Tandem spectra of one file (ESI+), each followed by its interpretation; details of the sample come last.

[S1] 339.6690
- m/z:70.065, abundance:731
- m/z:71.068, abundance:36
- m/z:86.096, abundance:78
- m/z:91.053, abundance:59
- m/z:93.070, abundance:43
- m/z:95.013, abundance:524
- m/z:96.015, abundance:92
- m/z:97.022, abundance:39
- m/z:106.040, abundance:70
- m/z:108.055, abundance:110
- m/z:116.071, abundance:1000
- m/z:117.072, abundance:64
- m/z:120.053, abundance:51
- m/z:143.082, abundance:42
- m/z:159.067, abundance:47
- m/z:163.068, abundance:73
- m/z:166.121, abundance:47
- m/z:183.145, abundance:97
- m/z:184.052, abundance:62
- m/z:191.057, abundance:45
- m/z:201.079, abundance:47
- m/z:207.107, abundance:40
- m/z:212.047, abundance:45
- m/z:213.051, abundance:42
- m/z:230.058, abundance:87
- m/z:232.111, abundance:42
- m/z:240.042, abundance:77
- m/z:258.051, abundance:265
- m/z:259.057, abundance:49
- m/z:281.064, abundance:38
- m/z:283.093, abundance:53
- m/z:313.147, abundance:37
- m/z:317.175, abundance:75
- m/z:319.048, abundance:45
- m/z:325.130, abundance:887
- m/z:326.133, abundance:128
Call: Low-mass fragments fit 116.071 C5H10NO2+, 108.055 C5H6N3+, 95.013 C5H3O2+, 86.096 C5H12N+, 70.065 C4H8N+. Often a marker: 70.065 (proline immonium); isomers are possible. tR 416 s.

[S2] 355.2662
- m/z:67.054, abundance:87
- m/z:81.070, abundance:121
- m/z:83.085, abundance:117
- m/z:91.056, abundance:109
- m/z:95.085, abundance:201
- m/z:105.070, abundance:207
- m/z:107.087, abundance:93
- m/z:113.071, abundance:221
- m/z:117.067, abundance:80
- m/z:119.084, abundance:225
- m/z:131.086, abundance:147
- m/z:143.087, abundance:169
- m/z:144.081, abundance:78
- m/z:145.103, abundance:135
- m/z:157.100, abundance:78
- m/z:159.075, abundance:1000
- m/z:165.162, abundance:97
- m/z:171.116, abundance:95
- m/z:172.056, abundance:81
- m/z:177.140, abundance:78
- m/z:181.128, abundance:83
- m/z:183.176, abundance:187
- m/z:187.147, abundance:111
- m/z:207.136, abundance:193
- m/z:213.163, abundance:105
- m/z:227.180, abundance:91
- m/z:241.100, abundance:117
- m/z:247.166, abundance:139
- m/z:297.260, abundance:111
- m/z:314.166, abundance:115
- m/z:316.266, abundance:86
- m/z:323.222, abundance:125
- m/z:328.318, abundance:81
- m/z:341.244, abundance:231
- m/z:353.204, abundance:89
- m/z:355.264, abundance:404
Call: Best ion formula, uncertain: C24H35O2+. tR 418 s.

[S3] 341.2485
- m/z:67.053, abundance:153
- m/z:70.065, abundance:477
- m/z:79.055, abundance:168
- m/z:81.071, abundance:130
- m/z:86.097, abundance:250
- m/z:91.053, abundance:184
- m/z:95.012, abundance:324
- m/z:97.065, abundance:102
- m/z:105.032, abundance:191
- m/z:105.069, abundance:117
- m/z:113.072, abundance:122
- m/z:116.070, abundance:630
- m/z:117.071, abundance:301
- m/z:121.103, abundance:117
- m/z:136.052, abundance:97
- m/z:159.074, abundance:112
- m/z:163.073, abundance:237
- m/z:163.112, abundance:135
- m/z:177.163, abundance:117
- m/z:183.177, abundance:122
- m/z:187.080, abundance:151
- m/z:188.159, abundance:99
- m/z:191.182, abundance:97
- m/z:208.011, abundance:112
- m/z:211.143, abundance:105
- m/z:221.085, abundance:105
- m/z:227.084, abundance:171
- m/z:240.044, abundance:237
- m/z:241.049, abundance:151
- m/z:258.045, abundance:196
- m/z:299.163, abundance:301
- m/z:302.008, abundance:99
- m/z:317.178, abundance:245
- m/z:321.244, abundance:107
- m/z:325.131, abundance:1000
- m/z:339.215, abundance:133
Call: Low-mass fragments fit 163.112 C11H15O+, 116.070 C5H10NO2+, 95.012 C5H3O2+, 91.053 C7H7+, 81.071 C6H9+, 79.055 C6H7+, 70.065 C4H8N+. Often a marker: 91.053 (benzyl or tropylium), 70.065 (proline immonium); isomers are possible. tR 423 s.

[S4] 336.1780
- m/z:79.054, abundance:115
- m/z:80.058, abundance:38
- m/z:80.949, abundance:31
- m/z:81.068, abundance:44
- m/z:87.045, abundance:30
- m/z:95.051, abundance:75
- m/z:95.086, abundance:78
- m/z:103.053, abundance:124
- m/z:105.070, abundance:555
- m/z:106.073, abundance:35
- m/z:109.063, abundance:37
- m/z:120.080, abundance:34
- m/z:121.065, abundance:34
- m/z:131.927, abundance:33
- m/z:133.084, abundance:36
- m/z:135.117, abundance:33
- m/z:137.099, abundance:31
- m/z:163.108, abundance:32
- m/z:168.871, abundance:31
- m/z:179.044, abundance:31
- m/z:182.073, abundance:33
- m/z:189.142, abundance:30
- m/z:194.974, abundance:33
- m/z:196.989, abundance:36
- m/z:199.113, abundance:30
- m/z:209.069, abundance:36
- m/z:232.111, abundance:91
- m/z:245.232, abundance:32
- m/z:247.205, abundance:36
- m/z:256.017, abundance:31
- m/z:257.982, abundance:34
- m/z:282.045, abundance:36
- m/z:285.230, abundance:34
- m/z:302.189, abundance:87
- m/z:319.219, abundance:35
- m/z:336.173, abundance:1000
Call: Low-mass fragments fit 135.117 C10H15+, 120.080 C8H10N+, 105.070 C8H9+, 103.053 C8H7+, 95.086 C7H11+, 79.054 C6H7+. tR 428 s.

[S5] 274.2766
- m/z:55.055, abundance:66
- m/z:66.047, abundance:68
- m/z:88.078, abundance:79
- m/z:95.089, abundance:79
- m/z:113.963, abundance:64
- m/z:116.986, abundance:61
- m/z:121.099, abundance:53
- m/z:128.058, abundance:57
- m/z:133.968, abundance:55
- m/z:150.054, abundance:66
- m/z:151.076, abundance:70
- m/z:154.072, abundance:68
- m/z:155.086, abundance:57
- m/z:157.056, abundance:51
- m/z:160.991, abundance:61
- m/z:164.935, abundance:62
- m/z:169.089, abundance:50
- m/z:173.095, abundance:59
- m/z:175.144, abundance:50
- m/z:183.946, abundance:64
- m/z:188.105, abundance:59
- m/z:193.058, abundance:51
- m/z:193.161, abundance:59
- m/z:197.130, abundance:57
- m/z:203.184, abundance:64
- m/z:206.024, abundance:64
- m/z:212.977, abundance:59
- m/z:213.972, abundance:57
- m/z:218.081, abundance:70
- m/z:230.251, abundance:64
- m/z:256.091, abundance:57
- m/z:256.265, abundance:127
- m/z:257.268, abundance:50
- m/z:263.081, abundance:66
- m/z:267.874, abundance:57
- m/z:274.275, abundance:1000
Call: Best ion formula, uncertain: C16H36NO2+. tR 429 s.

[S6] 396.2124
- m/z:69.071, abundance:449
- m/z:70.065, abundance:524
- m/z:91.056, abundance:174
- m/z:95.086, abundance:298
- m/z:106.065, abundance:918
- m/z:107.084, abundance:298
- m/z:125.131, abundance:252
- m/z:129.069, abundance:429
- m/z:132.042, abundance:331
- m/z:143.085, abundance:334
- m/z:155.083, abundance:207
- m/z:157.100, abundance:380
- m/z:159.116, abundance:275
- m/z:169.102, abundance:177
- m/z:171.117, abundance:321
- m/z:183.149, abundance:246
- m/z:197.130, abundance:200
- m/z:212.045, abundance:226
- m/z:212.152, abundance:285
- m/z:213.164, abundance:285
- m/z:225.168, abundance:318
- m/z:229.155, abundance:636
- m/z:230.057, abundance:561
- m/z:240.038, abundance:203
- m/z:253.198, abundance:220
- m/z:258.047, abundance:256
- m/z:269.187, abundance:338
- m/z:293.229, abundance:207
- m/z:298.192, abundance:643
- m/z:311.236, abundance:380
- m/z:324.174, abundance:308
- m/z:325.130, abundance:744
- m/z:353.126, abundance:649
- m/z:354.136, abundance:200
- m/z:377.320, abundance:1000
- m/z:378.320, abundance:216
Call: Low-mass fragments fit 171.117 C13H15+, 159.116 C12H15+, 157.100 C12H13+, 143.085 C11H11+, 106.065 C7H8N+, 95.086 C7H11+, 70.065 C4H8N+, 69.071 C5H9+. Often a marker: 70.065 (proline immonium); isomers are possible. tR 429 s.

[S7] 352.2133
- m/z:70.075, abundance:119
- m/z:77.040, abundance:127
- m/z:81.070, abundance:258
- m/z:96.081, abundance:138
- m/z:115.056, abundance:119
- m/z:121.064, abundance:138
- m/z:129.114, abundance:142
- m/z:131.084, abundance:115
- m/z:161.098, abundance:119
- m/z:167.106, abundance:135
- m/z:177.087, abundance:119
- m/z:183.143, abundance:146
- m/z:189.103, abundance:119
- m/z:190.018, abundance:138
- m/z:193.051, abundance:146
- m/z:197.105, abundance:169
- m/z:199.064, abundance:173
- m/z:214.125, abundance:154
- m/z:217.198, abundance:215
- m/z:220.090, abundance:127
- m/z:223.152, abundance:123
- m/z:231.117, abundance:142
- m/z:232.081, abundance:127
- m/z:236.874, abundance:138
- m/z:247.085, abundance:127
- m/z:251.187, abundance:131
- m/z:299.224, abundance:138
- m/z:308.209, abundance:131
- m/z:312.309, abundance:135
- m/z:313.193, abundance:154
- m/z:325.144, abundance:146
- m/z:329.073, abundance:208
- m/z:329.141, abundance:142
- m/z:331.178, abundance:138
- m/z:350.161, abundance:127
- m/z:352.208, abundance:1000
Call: The ion is C17H31NNaO5+. This ion alone may not settle the call. tR 435 s.

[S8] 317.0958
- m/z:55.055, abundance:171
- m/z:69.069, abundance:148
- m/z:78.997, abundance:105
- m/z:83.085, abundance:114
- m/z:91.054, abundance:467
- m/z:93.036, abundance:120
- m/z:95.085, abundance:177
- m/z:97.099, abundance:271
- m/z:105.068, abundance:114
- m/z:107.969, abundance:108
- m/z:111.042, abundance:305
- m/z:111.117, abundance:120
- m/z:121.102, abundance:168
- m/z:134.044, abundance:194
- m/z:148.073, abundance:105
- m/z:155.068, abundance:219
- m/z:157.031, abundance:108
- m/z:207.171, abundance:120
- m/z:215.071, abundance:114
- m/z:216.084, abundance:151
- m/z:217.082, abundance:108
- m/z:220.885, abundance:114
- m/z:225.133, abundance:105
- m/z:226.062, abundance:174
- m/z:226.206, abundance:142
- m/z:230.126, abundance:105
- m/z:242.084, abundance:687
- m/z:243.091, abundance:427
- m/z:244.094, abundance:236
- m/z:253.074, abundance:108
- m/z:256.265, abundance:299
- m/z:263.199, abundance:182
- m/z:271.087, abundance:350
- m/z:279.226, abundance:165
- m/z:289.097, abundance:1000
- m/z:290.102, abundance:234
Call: Neutral losses: CO to 289.097, CH2O2 to 271.087, C2H2O3 to 243.091. Low-mass fragments fit 121.102 C9H13+, 111.117 C8H15+, 95.085 C7H11+, 91.054 C7H7+, 83.085 C6H11+, 69.069 C5H9+, 55.055 C4H7+. Often a marker: 91.054 (benzyl or tropylium); isomers are possible. tR 436 s.

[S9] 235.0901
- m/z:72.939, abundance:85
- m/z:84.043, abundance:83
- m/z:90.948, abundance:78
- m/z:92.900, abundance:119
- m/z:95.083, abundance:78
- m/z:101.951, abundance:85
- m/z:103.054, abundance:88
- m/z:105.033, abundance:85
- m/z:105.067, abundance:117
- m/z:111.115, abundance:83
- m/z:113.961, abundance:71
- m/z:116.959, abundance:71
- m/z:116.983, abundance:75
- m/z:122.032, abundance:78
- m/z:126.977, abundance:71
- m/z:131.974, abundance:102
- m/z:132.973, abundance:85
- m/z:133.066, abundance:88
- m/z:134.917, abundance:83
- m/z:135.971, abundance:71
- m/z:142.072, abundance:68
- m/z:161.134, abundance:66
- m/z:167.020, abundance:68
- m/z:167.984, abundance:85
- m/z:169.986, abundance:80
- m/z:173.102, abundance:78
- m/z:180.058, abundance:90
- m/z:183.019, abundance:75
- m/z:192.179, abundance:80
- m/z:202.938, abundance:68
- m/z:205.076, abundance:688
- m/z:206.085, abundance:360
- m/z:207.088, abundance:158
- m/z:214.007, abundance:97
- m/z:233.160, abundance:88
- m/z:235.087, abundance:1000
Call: Neutral losses: CH2O to 205.076. Low-mass fragments fit 103.054 C8H7+. Ranked ion formulas (unconfirmed): C15H11N2O+ (score 0.21, explains 33%). tR 436 s.

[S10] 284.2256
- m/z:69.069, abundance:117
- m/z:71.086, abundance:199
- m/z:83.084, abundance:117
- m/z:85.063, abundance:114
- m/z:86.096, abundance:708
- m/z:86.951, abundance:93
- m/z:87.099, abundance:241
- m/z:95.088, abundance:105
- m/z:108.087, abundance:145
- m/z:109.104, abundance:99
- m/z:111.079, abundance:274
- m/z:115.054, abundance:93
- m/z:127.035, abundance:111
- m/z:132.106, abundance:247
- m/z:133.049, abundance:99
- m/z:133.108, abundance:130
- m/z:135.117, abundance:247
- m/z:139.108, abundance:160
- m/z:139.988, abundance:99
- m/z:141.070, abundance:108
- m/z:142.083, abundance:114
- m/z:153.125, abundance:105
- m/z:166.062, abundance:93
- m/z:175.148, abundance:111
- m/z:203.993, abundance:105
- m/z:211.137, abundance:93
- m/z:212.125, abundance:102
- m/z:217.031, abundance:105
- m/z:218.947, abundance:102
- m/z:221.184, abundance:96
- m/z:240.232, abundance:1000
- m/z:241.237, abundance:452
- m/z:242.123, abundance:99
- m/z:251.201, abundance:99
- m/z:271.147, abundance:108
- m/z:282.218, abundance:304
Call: Best ion formula, uncertain: C16H30NO3+. tR 442 s.

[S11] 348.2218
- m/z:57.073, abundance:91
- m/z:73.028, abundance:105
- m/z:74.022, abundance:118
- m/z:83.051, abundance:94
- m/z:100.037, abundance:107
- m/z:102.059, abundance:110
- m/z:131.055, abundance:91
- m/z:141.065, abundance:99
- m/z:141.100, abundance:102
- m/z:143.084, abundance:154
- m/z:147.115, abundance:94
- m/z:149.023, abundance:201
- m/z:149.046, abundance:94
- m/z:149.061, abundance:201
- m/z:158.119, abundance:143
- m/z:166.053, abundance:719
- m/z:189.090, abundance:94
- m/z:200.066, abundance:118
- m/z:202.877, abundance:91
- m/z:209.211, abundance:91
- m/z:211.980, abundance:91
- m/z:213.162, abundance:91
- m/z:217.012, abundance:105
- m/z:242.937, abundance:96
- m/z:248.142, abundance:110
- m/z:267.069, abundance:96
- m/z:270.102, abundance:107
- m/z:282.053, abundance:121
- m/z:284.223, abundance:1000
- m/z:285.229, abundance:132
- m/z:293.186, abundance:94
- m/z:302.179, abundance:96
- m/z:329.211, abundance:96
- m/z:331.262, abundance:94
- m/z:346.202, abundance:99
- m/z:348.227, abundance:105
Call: Low-mass fragments fit 141.065 C6H9N2O2+, 73.028 C3H5O2+. tR 442 s.

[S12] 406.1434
- m/z:57.034, abundance:63, id:C3H5O+
- m/z:69.071, abundance:63
- m/z:91.055, abundance:73, id:C7H7+
- m/z:105.068, abundance:58
- m/z:109.100, abundance:67, id:C8H13+
- m/z:111.084, abundance:54
- m/z:120.083, abundance:54
- m/z:121.040, abundance:96, id:C6H5N2O+
- m/z:177.121, abundance:57
- m/z:203.042, abundance:63
- m/z:205.076, abundance:1000, id:C14H9N2+
- m/z:206.056, abundance:152, id:C9H8N3O3+
- m/z:207.046, abundance:54
- m/z:209.042, abundance:70
- m/z:210.108, abundance:64
- m/z:220.066, abundance:60
- m/z:220.088, abundance:70
- m/z:229.062, abundance:82, id:C12H9N2O3+
- m/z:233.069, abundance:356, id:C15H9N2O+
- m/z:237.067, abundance:54, id:C14H9N2O2+
- m/z:240.198, abundance:55
- m/z:261.066, abundance:305, id:C16H9N2O2+
- m/z:262.177, abundance:63
- m/z:279.076, abundance:195, id:C16H11N2O3+
- m/z:289.064, abundance:245
- m/z:291.170, abundance:85
- m/z:296.227, abundance:55
- m/z:303.161, abundance:122
- m/z:307.072, abundance:313, id:C17H11N2O4+ (loss of C5H9NO)
- m/z:315.228, abundance:77
- m/z:335.086, abundance:55
- m/z:359.118, abundance:57
- m/z:360.134, abundance:382, id:C21H18N3O3+ (loss of CH2O2)
- m/z:387.174, abundance:60
- m/z:391.261, abundance:54
- m/z:406.139, abundance:904, id:C22H20N3O5+ (precursor)
Call: Best ion formula, uncertain: C22H20N3O5+. Confidence 0.59. tR 445 s.

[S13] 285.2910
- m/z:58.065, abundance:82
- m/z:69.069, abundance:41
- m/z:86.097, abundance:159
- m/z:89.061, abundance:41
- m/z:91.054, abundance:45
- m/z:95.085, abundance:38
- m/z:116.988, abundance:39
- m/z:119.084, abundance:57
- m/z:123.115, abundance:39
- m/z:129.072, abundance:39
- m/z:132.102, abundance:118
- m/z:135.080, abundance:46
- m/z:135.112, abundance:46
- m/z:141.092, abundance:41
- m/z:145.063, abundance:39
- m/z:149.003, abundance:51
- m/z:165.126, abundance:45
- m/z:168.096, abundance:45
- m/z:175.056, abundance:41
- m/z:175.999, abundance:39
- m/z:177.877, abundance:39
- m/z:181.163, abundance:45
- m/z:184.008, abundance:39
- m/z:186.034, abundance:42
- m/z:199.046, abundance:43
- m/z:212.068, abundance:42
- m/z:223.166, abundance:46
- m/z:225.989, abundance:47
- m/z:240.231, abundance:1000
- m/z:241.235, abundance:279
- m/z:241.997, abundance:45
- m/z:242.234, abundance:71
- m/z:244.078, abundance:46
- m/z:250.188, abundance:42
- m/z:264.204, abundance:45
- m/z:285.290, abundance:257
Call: Neutral losses: C2H7N to 240.231. Low-mass fragments fit 86.097 C5H12N+, 58.065 C3H8N+. Often a marker: 86.097 (leucine or isoleucine immonium); isomers are possible. Ranked ion formulas (unconfirmed): C17H37N2O+ (score 0.10, explains 41%). tR 446 s.

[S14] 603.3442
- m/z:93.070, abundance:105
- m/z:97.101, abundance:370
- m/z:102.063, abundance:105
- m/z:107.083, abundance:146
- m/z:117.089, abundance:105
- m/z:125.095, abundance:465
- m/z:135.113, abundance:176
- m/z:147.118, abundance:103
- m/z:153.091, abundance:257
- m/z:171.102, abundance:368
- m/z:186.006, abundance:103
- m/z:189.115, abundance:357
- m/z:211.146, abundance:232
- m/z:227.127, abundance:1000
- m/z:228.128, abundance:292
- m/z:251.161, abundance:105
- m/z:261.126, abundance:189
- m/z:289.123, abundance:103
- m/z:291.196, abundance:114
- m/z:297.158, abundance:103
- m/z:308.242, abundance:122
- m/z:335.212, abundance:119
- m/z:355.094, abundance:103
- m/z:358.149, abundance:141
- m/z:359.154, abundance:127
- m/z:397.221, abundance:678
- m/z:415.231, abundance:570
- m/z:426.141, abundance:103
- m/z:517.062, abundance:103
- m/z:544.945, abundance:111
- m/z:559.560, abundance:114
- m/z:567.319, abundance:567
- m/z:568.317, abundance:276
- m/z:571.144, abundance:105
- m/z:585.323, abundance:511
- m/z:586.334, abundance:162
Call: Neutral losses: 2 H2O to 567.319. Low-mass fragments fit 97.101 C7H13+, 93.070 C7H9+. tR 448 s.

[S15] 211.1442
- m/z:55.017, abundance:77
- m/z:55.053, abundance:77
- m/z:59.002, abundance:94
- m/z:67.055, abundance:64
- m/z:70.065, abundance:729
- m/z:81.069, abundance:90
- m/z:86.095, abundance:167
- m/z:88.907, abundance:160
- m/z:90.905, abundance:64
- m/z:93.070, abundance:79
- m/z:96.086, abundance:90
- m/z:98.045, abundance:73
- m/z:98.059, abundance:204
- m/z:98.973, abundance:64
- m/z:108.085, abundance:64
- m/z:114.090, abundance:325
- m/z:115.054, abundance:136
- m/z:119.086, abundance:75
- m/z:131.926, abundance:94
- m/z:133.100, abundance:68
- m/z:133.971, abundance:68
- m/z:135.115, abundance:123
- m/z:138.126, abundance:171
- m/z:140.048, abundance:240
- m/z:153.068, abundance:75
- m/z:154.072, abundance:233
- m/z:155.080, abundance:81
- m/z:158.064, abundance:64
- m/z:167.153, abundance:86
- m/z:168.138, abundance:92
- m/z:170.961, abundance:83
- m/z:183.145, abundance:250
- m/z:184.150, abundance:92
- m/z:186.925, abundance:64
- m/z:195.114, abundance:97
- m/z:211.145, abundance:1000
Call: Neutral losses: CO2 to 167.153, C4H8 to 155.080. Low-mass fragments fit 133.100 C10H13+, 93.070 C7H9+, 86.095 C5H12N+, 81.069 C6H9+, 70.065 C4H8N+, 67.055 C5H7+, 55.017 C3H3O+. Often a marker: 86.095 (leucine or isoleucine immonium), 70.065 (proline immonium); isomers are possible. tR 451 s.

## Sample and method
MS platform: Xevo G2 Q-Tof
Sample: run type: medium control
Project: Stachybotrys at
MassIVE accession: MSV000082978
